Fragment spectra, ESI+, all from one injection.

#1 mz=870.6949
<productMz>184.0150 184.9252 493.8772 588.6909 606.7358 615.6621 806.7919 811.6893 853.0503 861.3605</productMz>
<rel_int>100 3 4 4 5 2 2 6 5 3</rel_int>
Tentative composition C50H97NO8P+. Likely class: Glycerophospholipids. Estimated probability 0.58. RT = 66.6 min.
Peak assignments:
  184.0150 = C7H7NO3P+

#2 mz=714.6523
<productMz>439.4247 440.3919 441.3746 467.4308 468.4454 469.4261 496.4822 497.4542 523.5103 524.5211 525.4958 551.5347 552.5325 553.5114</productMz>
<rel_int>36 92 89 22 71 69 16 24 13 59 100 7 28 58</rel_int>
Tentative composition C43H86NO6+. What was isolated is the M+2 isotope of that ion. RT = 66.7 min

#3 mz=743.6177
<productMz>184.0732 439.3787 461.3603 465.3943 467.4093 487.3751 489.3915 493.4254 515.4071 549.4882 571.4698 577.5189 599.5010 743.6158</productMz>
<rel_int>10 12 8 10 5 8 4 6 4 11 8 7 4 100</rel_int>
Tentative formulas, best first: C42H83N2O8+ (100% of fragment height). RT = 66.7 min

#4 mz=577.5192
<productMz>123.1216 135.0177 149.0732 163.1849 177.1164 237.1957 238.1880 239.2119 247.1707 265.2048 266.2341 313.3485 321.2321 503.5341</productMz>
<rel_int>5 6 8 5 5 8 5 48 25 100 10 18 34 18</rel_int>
The ion is C37H69O4+. This scan alone may not settle the call. RT = 66.8 min

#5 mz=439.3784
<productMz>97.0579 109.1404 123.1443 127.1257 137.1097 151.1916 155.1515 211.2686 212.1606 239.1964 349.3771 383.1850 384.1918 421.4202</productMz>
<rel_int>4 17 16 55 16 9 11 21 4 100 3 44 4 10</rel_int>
Tentative composition C27H51O4+. This scan alone may not settle the call. RT = 66.8 min

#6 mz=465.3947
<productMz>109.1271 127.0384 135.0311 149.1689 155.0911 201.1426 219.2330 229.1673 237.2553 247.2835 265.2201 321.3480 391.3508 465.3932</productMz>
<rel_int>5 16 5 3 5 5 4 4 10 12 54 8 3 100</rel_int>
The ion is C29H53O4+. This scan alone may not settle the call. RT = 66.8 min

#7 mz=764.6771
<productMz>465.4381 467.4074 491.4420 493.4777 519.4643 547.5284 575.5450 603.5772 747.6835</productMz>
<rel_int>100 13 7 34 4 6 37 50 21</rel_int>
Tentative composition C47H90NO6+. RT = 66.9 min

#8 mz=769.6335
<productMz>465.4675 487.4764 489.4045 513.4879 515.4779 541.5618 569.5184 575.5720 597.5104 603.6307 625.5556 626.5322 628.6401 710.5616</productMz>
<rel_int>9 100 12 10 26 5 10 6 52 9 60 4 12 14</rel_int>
Tentative composition C47H86NaO6+. Likely class: Glycerolipids. This scan alone may not settle the call. Estimated probability 0.85. RT = 66.9 min.
Peak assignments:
  465.4675 = C31H61O2+
  513.4879 = C32H65O4+
  515.4779 = C33H64NaO2+
  575.5720 = C37H76NaO2+
  597.5104 = C36H69O6+

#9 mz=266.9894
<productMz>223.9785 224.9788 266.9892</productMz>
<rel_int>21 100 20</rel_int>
Likely inorganic or metal-containing ion. Estimated probability 0.80. RT = 67.0 min

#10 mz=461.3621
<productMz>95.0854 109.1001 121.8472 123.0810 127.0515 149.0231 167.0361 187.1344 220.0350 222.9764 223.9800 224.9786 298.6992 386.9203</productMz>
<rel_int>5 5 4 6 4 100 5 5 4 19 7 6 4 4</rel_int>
Tentative composition C29H49O4+. This scan alone may not settle the call. Estimated probability 0.70. RT = 67.0 min.
Structure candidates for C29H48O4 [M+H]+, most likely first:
  1-O-decyl 2-O-undecyl benzene-1,2-dicarboxylate, CCCCCCCCCCCOC(=O)c1ccccc1C(=O)OCCCCCCCCCC (0.11)
  not listed (0.89)
Peak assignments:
  95.0854 = C7H11+
  123.0810 = C8H11O+
  149.0231 = C8H5O3+

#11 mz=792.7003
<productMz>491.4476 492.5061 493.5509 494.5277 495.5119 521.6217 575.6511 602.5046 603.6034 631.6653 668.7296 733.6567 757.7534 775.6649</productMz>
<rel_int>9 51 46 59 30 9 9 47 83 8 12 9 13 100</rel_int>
Tentative composition C49H92NO6+. What was isolated is the M+2 isotope of that ion. RT = 67.1 min

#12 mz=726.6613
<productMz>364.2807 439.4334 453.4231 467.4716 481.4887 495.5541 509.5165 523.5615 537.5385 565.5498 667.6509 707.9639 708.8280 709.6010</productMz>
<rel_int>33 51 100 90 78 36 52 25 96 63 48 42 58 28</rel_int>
The ion is C44H88NO6+. This scan alone may not settle the call. RT = 67.1 min

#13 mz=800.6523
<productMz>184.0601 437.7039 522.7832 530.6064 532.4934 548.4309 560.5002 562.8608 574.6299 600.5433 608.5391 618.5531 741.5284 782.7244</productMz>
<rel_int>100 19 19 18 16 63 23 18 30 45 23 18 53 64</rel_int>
Tentative composition C46H91NO7P+. This scan alone may not settle the call. RT = 67.2 min

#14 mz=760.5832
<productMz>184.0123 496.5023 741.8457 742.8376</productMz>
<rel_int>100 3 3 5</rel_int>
A weak lead: PC 34:1, C42H83NO8P, [M]+. This scan alone may not settle the call. Estimated probability 0.54. RT = 67.2 min

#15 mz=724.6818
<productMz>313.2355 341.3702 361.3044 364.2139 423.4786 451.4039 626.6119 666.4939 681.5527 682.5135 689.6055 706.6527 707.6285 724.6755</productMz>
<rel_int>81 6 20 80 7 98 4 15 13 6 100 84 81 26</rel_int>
Tentative composition C45H90NO5+. This scan alone may not settle the call. RT = 67.2 min

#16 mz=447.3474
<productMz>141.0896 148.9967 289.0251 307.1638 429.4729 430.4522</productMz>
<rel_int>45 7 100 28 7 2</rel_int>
Tentative composition C28H47O4+. Much of the strong signal is not assigned to this ion. RT = 67.3 min

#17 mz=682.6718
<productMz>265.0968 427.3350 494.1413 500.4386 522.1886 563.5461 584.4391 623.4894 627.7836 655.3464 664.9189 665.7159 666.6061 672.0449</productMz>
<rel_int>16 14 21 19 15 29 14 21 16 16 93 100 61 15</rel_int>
Tentative composition C43H88NO4+. RT = 67.4 min

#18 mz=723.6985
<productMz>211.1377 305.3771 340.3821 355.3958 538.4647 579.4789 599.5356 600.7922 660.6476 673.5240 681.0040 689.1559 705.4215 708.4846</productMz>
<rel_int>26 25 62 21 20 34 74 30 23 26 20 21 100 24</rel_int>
Tentative composition C45H91N2O4+. Another ion of the same compound would help confirm this. RT = 67.4 min

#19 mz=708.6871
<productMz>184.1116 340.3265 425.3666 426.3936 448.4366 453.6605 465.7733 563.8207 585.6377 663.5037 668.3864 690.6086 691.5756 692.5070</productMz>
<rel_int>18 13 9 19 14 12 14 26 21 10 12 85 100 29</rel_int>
Tentative composition C45H90NO4+. This scan alone may not settle the call. Much of the strong signal is not assigned to this ion. RT = 67.5 min

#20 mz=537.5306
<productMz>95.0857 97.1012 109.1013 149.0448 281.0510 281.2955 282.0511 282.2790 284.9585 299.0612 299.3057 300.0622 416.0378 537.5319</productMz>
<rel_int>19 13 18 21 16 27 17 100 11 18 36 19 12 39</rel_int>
Fragments with one fitting formula: 109.1013 C8H13+, 97.1012 C7H13+, 95.0857 C7H11+. RT = 67.6 min

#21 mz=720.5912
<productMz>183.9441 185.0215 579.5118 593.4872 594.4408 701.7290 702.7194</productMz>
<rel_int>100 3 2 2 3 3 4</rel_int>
Tentative composition C40H83NO7P+. This scan alone may not settle the call. Much of the strong signal is not assigned to this ion. RT = 67.9 min

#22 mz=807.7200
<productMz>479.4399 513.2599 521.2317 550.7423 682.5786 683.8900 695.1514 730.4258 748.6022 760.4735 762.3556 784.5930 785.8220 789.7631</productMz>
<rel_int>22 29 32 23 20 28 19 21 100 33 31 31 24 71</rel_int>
Tentative composition C49H95N2O6+. Another ion of the same compound would help confirm this. RT = 67.9 min

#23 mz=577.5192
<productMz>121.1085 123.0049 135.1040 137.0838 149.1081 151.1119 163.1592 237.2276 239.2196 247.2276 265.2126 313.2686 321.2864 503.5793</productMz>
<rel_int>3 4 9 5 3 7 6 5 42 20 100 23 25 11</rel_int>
The ion is C37H69O4+. This scan alone may not settle the call. RT = 67.9 min

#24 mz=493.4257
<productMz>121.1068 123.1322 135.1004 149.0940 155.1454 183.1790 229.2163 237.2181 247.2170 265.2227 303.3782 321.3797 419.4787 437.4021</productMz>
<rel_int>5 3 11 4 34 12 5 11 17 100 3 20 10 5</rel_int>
The ion is C31H57O4+. This scan alone may not settle the call. RT = 68.0 min

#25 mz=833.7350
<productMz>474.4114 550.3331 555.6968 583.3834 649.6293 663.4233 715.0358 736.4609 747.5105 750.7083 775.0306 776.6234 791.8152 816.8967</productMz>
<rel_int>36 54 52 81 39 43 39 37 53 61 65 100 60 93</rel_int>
Tentative composition C51H97N2O6+. Another ion of the same compound would help confirm this. Much of the strong signal is not assigned to this ion. RT = 68.0 min

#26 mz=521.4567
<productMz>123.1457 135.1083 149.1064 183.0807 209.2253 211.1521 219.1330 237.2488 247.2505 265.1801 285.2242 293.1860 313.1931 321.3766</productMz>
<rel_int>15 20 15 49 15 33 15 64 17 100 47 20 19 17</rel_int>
The ion is C33H61O4+. This scan alone may not settle the call. RT = 68.1 min

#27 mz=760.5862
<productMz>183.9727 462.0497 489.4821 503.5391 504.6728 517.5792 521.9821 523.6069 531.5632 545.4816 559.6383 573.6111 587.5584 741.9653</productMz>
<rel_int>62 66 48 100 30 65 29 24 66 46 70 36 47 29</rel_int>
Tentative composition C42H83NO8P+. RT = 68.2 min

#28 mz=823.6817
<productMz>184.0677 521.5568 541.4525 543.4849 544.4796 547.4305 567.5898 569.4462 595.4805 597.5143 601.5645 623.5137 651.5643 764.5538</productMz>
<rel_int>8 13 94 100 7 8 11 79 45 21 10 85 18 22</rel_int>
Tentative composition C53H91O6+. RT = 68.2 min

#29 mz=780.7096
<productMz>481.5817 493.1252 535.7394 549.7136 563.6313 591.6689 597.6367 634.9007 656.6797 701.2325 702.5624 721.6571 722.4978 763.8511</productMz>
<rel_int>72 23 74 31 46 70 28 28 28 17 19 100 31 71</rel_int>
Tentative composition C48H94NO6+. RT = 68.3 min

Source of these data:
Source: Homo sapiens
MS platform: LTQ Orbitrap Velos
Material: cultured lung cells, lipid extract
Extract: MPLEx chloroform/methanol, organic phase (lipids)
Time: 12 h
Treatment: pandemic H1N1 influenza virus (Cal04)
Method: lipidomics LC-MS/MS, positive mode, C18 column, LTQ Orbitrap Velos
Strain: Calu-3
Dataset: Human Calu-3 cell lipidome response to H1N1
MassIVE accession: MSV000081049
